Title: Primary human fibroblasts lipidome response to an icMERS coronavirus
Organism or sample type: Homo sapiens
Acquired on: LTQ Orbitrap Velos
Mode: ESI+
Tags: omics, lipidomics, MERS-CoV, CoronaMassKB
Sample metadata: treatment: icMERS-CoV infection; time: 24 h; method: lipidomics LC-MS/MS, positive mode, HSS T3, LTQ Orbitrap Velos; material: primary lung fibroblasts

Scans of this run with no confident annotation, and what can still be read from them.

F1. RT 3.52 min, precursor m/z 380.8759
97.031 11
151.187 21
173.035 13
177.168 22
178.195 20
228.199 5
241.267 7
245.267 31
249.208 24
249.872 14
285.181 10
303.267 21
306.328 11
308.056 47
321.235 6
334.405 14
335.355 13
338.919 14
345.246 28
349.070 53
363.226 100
Likely inorganic or metal-containing ion. A better scan would help confirm this.

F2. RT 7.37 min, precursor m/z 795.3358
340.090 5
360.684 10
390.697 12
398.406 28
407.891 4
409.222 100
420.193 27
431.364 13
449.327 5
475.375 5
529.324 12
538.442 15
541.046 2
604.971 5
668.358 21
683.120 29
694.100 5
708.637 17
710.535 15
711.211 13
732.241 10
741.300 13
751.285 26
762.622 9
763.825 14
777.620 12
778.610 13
Best ion formula, uncertain: C44H52NaO12+. Much of the strong signal is not assigned to this ion.

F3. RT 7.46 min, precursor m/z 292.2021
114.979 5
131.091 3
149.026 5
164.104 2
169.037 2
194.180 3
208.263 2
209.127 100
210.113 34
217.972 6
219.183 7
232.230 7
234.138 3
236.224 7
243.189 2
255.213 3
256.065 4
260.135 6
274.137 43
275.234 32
Best ion formula, uncertain: C16H26N3O2+. Another ion of the same compound would help confirm this.

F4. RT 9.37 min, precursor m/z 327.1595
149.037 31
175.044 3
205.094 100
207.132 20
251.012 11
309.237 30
The ion is C20H23O4+. A better scan would help confirm this. Much of the strong signal is not assigned to this ion.

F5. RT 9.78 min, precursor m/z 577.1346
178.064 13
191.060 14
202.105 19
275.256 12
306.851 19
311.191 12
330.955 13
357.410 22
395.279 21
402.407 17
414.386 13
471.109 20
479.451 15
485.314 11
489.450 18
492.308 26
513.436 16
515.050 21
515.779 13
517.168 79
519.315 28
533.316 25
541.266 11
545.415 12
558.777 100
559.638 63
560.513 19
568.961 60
Best ion formula, uncertain: C30H25O12+. Much of the strong signal is not assigned to this ion.

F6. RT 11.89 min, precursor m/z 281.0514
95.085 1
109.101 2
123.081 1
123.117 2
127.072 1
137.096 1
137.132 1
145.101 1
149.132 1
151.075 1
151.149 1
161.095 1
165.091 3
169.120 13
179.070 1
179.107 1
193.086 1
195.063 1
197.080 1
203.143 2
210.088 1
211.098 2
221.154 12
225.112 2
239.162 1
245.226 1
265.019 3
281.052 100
Unknown.

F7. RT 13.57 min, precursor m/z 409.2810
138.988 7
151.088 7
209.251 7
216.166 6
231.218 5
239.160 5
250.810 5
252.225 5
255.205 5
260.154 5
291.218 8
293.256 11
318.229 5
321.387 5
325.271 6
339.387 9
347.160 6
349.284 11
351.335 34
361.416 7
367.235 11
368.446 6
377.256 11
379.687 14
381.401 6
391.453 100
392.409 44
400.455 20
Precursor loses CH4O to 377.256, C3H6 to 367.235.

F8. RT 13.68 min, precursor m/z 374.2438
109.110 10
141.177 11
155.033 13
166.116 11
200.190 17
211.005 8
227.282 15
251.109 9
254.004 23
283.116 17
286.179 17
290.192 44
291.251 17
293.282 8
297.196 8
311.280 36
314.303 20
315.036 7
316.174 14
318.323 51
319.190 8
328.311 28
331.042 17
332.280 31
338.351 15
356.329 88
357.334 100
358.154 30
Best ion formula, uncertain: C21H32N3O3+. Another ion of the same compound would help confirm this. Much of the strong signal is not assigned to this ion.

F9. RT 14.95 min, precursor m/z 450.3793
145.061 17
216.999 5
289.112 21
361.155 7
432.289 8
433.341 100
Ranked ion formulas (unconfirmed): C24H52NO6+ (score 0.09, explains 38%).

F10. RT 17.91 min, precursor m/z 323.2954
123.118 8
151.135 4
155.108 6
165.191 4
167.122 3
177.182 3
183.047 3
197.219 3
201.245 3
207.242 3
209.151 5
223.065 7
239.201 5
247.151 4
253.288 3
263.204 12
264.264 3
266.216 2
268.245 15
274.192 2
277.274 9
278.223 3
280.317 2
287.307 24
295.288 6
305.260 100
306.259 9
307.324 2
Best ion formula, uncertain: C21H39O2+. A better scan would help confirm this. Much of the strong signal is not assigned to this ion.

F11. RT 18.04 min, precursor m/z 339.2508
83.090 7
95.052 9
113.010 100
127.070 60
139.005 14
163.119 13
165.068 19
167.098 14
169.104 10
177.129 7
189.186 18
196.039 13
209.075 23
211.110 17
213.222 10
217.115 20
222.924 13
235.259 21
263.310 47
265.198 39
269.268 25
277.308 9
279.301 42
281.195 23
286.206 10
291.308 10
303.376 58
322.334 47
Best ion formula, uncertain: C18H36NaO4+. Much of the strong signal is not assigned to this ion.

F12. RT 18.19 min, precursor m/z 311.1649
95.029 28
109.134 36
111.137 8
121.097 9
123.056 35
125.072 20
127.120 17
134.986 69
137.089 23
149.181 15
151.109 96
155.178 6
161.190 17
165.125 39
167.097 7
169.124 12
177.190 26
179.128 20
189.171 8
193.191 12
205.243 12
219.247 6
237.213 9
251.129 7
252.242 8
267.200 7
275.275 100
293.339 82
The ion is C20H23O3+. A better scan would help confirm this. Much of the strong signal is not assigned to this ion.

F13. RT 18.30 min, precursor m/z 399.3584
199.073 11
255.157 4
296.295 100 C19H38NO+
299.162 3
Tentatively pendecamaine, CCCCCCCCCCCCCCCC(=O)NCCC[N+](C)(C)CC(=O)[O-] or a related isomer (C23H46N2O3, [M+H]+). Class: Carboxylic acids and derivatives.
Structure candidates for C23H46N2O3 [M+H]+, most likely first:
- pendecamaine, CCCCCCCCCCCCCCCC(=O)NCCC[N+](C)(C)CC(=O)[O-]: 0.49
- not listed: 0.51

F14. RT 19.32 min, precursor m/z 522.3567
184.013 97
185.000 27 C7H6O4P+
463.556 2
505.426 100
506.388 3
The ion is C26H53NO7P+. Class: Glycerophospholipids. Another ion of the same compound would help confirm this.

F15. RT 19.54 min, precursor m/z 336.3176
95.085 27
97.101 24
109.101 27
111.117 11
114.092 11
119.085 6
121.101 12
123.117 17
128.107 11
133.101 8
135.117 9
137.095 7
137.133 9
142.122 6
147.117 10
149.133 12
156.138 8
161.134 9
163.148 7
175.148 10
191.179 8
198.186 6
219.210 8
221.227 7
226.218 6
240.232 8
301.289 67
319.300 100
By mass alone: 135.117 C10H15+, 133.101 C10H13+, 123.117 C9H15+, 121.101 C9H13+, 119.085 C9H11+, 114.092 C6H12NO+, 111.117 C8H15+, 109.101 C8H13+, 97.101 C7H13+, 95.085 C7H11+.

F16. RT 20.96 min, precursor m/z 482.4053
97.101 4
111.117 3
117.091 5 C6H13O2+
128.953 3
133.086 100
177.112 29
195.123 7 C8H19O5+
239.149 6 C10H23O6+
271.263 5
283.176 24 C12H27O7+
465.379 5 C25H53O7+ (loss of NH3)
Ion C25H56NO7+, likely [M+NH4]+ of C25H52O7; structure open.
Structure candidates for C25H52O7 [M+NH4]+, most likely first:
- CCCCCCCCCCCCCOCCOCCOCCOCCOCCOCCO: 0.24
- CCCCCCCCCCCC(C)OCCOCCOCCOCCOCCOCCO (in silico): 0.08
- not listed: 0.68

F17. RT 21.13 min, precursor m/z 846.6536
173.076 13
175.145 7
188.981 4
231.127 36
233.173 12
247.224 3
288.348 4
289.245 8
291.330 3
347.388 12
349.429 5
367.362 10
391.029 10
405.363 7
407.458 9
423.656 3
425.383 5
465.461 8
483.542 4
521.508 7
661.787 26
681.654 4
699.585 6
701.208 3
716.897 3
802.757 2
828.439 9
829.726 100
Best ion formula, uncertain: C43H92NO14+. A better scan would help confirm this. Much of the strong signal is not assigned to this ion.

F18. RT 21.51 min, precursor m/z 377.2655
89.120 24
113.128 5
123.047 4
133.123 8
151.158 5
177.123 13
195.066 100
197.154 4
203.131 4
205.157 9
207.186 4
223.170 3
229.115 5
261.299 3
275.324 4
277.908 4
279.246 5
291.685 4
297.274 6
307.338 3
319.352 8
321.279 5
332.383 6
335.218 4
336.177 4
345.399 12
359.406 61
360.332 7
Best ion formula, uncertain: C21H38NaO4+. A better scan would help confirm this.

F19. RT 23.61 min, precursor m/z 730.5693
97.101 5 C7H13+
111.117 4
112.981 2
117.091 11 C6H13O2+
131.070 8 C6H11O3+
133.086 100 C6H13O3+
177.112 26 C8H17O4+
184.073 29 C9H12O4+•
192.892 2
204.906 2
248.764 2
266.035 2
279.323 2
309.000 2
314.749 2
349.962 2
389.474 2
638.302 3
658.254 3
693.226 3
Tentatively CCCCCCCCCCCCCCCOCCOCCOCCOCCOCCOCCOCCOCCOCCOCCOCCO or a related isomer (C37H76O12, [M+NH4]+).
Structure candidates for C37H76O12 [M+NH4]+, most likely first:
- CCCCCCCCCCCCCCCOCCOCCOCCOCCOCCOCCOCCOCCOCCOCCOCCO: 0.54
- not listed: 0.46
